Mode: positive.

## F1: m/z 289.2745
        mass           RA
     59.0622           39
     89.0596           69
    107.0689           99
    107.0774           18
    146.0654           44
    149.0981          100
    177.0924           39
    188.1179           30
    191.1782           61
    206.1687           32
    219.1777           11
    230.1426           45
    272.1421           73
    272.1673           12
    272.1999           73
Best ion formula, uncertain: C17H37O3+. A better scan would help confirm this. Observed at 2.3 min.

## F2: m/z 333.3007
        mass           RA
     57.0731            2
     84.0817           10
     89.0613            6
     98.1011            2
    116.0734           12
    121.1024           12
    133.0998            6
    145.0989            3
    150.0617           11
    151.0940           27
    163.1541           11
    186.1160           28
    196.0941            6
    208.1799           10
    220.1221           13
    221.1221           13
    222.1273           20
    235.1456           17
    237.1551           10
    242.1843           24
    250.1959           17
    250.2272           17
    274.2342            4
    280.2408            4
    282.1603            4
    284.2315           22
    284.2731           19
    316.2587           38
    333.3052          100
Fragments with one fitting formula: 121.1024 C9H13+, 84.0817 C5H10N+. Commonly read as 84.0817 (lysine or pipecolate immonium), though other structures fit. No formula scored well. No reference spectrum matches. Observed at 2.3 min.

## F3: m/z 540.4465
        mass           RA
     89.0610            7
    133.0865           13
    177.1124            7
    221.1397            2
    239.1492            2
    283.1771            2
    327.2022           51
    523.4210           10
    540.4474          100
C28H62NO8+; most likely C28H58O8 as [M+NH4]+. No structure assigned. (p = 0.87). Observed at 2.3 min.
Peak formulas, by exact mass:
283.1771: C12H27O7+
327.2022: C14H31O8+
523.4210: C28H59O8+
540.4474: C28H62NO8+ precursor
Structure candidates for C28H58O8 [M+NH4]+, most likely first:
0.26 CCCCCCCCCCCCCCOCCOCCOCCOCCOCCOCCOCCO
0.06 CCCCCCCCCCCCC(C)OCCOCCOCCOCCOCCOCCOCCO (in silico)
0.68 other

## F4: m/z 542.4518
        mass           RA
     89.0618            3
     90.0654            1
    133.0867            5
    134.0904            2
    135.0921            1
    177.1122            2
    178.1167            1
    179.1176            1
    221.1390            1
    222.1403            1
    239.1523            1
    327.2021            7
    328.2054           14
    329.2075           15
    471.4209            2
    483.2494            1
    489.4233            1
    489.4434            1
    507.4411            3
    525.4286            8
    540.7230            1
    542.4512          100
Best ion formula, uncertain: C28H62NO8+. The selected precursor is its M+2 isotope peak. Observed at 2.4 min.

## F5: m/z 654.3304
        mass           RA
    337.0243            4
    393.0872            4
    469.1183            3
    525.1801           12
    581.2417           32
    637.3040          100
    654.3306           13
[M+NH4]+ of C33H50O8P2; best candidate, uncertain: CC(C)(C)c1ccc(OP2(=O)OCC3(CO2)COP(=O)(Oc2ccc(C(C)(C)C)cc2C(C)(C)C)OC3)c(C(C)(C)C)c1. (p = 0.63). Observed at 2.5 min.
Peak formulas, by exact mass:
393.0872: C15H23O8P2+
525.1801: C25H35O8P2+
581.2417: C29H43O8P2+
637.3040: C33H51O8P2+
654.3306: C33H54NO8P2+ precursor
Structure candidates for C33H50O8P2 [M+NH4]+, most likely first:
0.63 CC(C)(C)c1ccc(OP2(=O)OCC3(CO2)COP(=O)(Oc2ccc(C(C)(C)C)cc2C(C)(C)C)OC3)c(C(C)(C)C)c1
0.37 other

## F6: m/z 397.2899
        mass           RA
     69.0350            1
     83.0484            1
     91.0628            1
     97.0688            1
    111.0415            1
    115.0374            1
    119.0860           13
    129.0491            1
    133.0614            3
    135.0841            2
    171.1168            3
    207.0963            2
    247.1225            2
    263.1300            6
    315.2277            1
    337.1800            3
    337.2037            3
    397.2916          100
Best ion formula, uncertain: C21H42NaO5+. This ion alone may not settle the call. Observed at 2.5 min.

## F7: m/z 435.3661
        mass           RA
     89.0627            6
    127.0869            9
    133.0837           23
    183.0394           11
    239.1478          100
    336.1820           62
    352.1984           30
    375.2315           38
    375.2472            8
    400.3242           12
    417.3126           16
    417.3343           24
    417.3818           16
Best ion formula, uncertain: C24H51O6+. A better scan would help confirm this. Observed at 2.5 min.

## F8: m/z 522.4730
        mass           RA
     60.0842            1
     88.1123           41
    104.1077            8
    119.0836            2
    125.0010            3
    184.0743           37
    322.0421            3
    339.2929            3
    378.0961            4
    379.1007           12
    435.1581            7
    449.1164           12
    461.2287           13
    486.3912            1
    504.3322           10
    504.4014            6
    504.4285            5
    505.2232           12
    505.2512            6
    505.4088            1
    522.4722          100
Fragments with one fitting formula: 104.1077 C5H14NO+, 88.1123 C5H14N+. Commonly read as 104.1077 (choline), though other structures fit. No formula scored well. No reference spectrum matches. Observed at 2.5 min.

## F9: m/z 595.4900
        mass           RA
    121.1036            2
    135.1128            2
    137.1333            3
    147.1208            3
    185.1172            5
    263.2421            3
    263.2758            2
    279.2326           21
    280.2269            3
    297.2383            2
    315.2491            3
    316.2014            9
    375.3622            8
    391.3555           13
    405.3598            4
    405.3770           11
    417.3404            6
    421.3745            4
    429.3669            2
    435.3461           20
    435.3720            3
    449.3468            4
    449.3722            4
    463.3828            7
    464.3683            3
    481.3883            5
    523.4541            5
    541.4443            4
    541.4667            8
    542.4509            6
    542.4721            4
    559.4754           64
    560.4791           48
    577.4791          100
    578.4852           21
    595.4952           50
C36H67O6+; most likely C36H66O6 as [M+H]+. No structure assigned. (p = 0.86). Observed at 2.5 min.
Peak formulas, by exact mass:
185.1172: C10H17O3+
279.2326: C18H31O2+
375.3622: C26H47O+
405.3598: C23H49O5+
435.3461: C27H47O4+
481.3883: C29H53O5+
523.4541: C36H59O2+
541.4443: C32H61O6+
559.4754: C36H63O4+
560.4791: C36H64O4+•
595.4952: C36H67O6+ precursor

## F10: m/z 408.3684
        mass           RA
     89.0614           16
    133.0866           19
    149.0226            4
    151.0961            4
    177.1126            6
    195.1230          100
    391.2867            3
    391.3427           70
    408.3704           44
Tentatively 2-[2-[2-(2-tetradecoxyethoxy)ethoxy]ethoxy]ethanol, CCCCCCCCCCCCCCOCCOCCOCCOCCO or a related isomer (C22H46O5, [M+NH4]+). Class: Organooxygen compounds. (p = 0.51). Observed at 2.5 min.
Peak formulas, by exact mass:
195.1230: C8H19O5+
391.3427: C22H47O5+
408.3704: C22H50NO5+ precursor
Structure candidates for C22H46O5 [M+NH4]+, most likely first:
0.51 2-[2-[2-(2-tetradecoxyethoxy)ethoxy]ethoxy]ethanol, CCCCCCCCCCCCCCOCCOCCOCCOCCO
0.49 other

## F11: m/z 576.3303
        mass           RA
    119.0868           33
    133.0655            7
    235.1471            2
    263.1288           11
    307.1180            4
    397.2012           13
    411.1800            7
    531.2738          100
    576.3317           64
Neutral losses: C2H7N to 531.2738. Fragments with one fitting formula: 119.0868 C9H11+. Candidate ion formulas, none certain: C35H46NO6+ (score 0.44, explains 90%); C28H51NO9P+ (score 0.18, explains 97%). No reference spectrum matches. Observed at 2.5 min.

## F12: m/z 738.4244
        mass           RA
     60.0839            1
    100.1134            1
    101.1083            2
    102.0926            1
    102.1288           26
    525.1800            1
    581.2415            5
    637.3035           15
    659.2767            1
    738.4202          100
Fragments with one fitting formula: 102.1288 C6H16N+, 102.0926 C5H12NO+, 101.1083 C5H13N2+. No formula scored well. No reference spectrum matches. Observed at 2.6 min.

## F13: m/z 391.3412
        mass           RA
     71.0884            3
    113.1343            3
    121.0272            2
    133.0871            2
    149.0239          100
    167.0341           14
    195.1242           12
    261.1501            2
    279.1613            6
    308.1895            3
Composition C22H47O5+; not identified further. A better scan would help confirm this. Observed at 2.6 min.

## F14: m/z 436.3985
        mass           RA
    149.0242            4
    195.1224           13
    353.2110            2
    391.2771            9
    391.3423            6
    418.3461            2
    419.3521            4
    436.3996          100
Best ion formula, uncertain: C24H54NO5+. A better scan would help confirm this. Observed at 2.6 min.

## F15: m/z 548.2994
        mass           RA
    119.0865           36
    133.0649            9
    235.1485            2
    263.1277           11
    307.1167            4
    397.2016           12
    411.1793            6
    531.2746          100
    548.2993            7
C33H42NO6+; most likely C33H38O6 as [M+NH4]+. No structure assigned. (p = 0.90). Observed at 2.6 min.
Peak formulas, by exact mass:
119.0865: C9H11+
133.0649: C9H9O+
263.1277: C15H19O4+
307.1167: C16H19O6+
397.2016: C24H29O5+
411.1793: C24H27O6+
531.2746: C33H39O6+
548.2993: C33H42NO6+ precursor

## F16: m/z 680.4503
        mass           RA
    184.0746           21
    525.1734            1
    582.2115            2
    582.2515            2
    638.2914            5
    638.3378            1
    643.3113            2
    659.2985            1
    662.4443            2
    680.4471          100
A weak lead: PS 28:0, C34H66NO10P, [M+H]+. (p = 0.59). Observed at 2.6 min.
Peak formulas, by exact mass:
184.0746: C5H15NO4P+
662.4443: C34H65NO9P+
680.4471: C34H67NO10P+ precursor

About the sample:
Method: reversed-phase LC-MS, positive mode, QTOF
Run type: pooled QC
Study: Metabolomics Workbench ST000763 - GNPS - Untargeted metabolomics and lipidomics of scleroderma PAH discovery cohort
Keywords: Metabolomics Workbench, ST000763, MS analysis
